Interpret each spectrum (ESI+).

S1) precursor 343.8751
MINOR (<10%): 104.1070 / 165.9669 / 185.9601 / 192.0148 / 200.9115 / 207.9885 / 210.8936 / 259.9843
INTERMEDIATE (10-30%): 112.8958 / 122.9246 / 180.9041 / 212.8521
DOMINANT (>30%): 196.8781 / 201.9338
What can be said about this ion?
Reads as inorganic or metal-containing ion. Estimated probability 0.80. RT = 14 s

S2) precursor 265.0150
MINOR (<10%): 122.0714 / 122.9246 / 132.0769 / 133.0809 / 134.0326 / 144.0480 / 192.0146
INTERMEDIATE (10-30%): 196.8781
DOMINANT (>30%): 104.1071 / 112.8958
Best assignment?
No confident formula. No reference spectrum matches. RT = 15 s

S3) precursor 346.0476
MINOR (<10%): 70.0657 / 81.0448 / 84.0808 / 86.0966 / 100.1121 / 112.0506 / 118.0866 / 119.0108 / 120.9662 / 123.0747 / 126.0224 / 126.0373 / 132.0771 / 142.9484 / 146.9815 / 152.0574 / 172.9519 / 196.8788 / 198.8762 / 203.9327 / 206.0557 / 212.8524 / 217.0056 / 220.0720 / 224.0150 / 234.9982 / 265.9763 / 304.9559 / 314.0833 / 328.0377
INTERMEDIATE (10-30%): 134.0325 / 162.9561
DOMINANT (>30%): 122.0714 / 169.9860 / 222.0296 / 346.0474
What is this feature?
Fragments with one fitting formula: 122.0714 C6H8N3+, 86.0966 C5H12N+. No confident formula. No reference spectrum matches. RT = 18 s

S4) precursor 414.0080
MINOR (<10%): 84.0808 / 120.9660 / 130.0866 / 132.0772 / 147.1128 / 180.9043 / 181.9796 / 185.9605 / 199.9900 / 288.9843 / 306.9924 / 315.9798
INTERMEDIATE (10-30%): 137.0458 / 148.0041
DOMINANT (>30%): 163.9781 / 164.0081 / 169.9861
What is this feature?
Fragments with one fitting formula: 147.1128 C6H15N2O2+, 137.0458 C5H5N4O+. No confident formula. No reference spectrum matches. RT = 19 s

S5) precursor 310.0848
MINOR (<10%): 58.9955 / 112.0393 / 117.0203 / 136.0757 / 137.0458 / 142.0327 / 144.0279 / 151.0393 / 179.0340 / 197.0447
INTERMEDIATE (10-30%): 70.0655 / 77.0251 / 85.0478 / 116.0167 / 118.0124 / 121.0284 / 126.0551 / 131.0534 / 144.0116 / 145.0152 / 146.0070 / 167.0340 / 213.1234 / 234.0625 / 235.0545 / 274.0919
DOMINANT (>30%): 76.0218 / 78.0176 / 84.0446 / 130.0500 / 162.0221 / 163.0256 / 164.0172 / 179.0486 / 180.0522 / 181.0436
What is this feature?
Fragments with one fitting formula: 136.0757 C8H10NO+, 130.0500 C5H8NO3+, 126.0551 C6H8NO2+, 112.0393 C5H6NO2+, 84.0446 C4H6NO+, 70.0655 C4H8N+. Often a marker: 84.0446 (glutamate or glutamine fragment), 70.0655 (proline immonium); isomers are possible. No confident formula. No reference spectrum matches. RT = 21 s

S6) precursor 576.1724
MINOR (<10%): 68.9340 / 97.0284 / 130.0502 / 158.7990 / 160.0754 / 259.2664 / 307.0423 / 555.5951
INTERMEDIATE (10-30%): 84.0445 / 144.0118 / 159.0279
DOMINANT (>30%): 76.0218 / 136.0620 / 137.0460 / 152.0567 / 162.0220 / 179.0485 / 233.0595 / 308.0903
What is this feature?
Fragments with one fitting formula: 137.0460 C5H5N4O+, 136.0620 C5H6N5+, 130.0502 C5H8NO3+, 97.0284 C5H5O2+, 84.0445 C4H6NO+. Often a marker: 136.0620 (protonated adenine); isomers are possible. No confident formula. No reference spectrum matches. RT = 25 s

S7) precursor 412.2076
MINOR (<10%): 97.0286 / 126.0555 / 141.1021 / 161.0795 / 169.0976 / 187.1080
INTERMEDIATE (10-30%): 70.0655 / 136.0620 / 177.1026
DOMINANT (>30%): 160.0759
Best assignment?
Tentative formulas, best first: C19H30N3O7+, score 0.60. The first would be C19H29N3O7 as [M+H]+. If C19H30N3O7+: assigned ions: 187.1080 C8H15N2O3+, 177.1026 C10H13N2O+, 160.0759 C10H10NO+, 97.0286 C5H5O2+, 70.0655 C4H8N+. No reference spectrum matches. RT = 26 s

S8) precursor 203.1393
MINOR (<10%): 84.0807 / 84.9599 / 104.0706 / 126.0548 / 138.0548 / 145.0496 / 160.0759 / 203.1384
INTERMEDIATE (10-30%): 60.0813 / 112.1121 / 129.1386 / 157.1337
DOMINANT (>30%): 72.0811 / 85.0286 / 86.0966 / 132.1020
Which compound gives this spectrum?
[M+H]+ of C9H18N2O3; a weak lead is Ala-Leu, CC(C)CC(NC(=O)C(C)N)C(=O)O or something close to it. Class: Carboxylic acids and derivatives. Estimated probability 0.61. RT = 30 s.
Peak formulas, by exact mass: 60.0813 C3H10N+; 72.0811 C4H10N+; 85.0286 C4H5O2+; 86.0966 C5H12N+; 104.0706 C4H10NO2+ (loss of C5H9NO); 112.1121 C7H14N+ (loss of C2H5NO3); 129.1386 C7H17N2+ (loss of C2H2O3); 132.1020 C6H14NO2+ (loss of C3H5NO); 157.1337 C8H17N2O+ (loss of CH2O2); 203.1384 C9H19N2O3+ precursor
Possible structures for C9H18N2O3 [M+H]+ (probability): Ala-Leu, CC(C)CC(NC(=O)C(C)N)C(=O)O: 61%; Ala-Ile, CCC(C)C(NC(=O)C(C)N)C(=O)O: 5%; not listed: 34%

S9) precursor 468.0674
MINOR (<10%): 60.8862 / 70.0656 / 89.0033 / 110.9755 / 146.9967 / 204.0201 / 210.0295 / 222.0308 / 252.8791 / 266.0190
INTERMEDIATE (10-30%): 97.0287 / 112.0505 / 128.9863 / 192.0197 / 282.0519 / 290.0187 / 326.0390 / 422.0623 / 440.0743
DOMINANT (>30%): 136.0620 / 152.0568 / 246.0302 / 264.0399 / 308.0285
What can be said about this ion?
Precursor loses CO to 440.0743, CH2O2 to 422.0623. Fragments with one fitting formula: 136.0620 C5H6N5+, 112.0505 C4H6N3O+, 97.0287 C5H5O2+, 70.0656 C4H8N+. Often a marker: 136.0620 (protonated adenine); isomers are possible. Tentative formulas, best first: C13H20N5O10P2+, score 0.25. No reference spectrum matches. RT = 34 s

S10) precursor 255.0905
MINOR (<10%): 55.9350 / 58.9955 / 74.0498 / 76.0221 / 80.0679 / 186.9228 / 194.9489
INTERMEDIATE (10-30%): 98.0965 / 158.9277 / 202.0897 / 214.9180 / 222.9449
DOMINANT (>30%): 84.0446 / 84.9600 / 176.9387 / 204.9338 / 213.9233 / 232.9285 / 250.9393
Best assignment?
Fragments with one fitting formula: 98.0965 C6H12N+, 84.0446 C4H6NO+. Often a marker: 84.0446 (glutamate or glutamine fragment); isomers are possible. No confident formula. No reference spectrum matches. RT = 129 s

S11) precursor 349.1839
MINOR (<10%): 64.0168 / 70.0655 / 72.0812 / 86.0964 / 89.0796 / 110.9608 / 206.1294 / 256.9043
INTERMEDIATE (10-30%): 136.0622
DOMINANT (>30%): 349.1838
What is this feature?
Fragments with one fitting formula: 86.0964 C5H12N+, 72.0812 C4H10N+, 70.0655 C4H8N+. Often a marker: 86.0964 (leucine or isoleucine immonium), 70.0655 (proline immonium); isomers are possible. No confident formula. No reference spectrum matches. RT = 134 s

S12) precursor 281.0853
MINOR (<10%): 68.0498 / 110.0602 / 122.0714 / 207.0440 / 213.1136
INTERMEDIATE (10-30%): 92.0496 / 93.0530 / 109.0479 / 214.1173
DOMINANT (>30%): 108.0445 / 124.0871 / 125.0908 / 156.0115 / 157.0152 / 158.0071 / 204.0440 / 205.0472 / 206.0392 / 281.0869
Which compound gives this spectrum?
Fragments with one fitting formula: 124.0871 C6H10N3+, 122.0714 C6H8N3+, 68.0498 C4H6N+. No confident formula. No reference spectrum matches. RT = 139 s

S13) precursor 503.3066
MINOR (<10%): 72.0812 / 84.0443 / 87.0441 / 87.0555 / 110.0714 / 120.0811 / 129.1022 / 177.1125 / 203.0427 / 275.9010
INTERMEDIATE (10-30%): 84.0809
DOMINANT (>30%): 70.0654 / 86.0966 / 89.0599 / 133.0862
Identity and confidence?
Fragments with one fitting formula: 133.0862 C6H13O3+, 129.1022 C6H13N2O+, 120.0811 C8H10N+, 110.0714 C5H8N3+, 89.0599 C4H9O2+, 87.0555 C3H7N2O+, 87.0441 C4H7O2+, 86.0966 C5H12N+, 84.0809 C5H10N+, 84.0443 C4H6NO+, 72.0812 C4H10N+, 70.0654 C4H8N+. Often a marker: 133.0862 (polyethylene glycol unit), 89.0599 (polyethylene glycol unit), 86.0966 (leucine or isoleucine immonium); isomers are possible. Tentative formulas, best first: C23H43N4O8+, score 0.10. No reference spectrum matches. RT = 172 s

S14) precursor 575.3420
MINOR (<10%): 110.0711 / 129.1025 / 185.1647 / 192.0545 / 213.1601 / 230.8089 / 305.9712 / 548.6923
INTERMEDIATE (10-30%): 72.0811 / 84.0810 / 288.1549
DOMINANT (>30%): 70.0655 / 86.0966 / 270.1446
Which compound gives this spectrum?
Fragments with one fitting formula: 129.1025 C6H13N2O+, 110.0711 C5H8N3+, 86.0966 C5H12N+, 84.0810 C5H10N+, 72.0811 C4H10N+, 70.0655 C4H8N+. Often a marker: 86.0966 (leucine or isoleucine immonium), 70.0655 (proline immonium); isomers are possible. No confident formula. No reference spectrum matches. RT = 172 s

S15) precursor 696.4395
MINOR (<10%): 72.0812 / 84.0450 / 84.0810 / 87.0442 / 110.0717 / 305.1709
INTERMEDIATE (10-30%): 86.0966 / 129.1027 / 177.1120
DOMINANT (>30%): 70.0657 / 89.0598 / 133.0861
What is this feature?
Tentative composition C30H66NO16+. Estimated probability 0.67. RT = 192 s.
Peak formulas, by exact mass: 87.0442 C4H7O2+; 89.0598 C4H9O2+; 133.0861 C6H13O3+; 177.1120 C8H17O4+

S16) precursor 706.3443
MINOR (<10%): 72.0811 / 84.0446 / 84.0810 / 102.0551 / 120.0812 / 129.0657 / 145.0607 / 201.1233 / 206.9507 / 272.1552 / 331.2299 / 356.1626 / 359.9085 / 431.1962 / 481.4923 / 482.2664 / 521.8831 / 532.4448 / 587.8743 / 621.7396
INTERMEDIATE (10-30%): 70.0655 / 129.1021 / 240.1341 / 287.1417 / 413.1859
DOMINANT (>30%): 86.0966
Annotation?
Fragments with one fitting formula: 129.1021 C6H13N2O+, 86.0966 C5H12N+, 70.0655 C4H8N+. Often a marker: 86.0966 (leucine or isoleucine immonium), 70.0655 (proline immonium); isomers are possible. No confident formula. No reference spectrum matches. RT = 200 s
